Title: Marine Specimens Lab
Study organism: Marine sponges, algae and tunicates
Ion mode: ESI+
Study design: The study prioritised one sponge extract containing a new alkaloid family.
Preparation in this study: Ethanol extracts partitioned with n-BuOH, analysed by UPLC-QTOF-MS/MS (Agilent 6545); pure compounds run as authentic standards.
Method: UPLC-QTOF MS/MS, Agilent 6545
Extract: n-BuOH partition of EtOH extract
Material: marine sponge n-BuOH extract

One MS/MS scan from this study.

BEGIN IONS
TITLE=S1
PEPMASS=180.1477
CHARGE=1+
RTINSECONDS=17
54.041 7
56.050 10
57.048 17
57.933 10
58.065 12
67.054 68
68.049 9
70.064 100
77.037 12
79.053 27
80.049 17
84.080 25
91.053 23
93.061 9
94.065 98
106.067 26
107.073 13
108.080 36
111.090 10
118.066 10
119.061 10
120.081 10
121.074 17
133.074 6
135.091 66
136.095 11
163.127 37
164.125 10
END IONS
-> Precursor loses C2H7N to 135.091, C3H9N to 121.074. Low-mass fragments fit 120.081 C8H10N+, 94.065 C6H8N+, 84.080 C5H10N+, 70.064 C4H8N+, 58.065 C3H8N+, 56.050 C3H6N+. Formula candidates: C10H18N3+ 0.21.
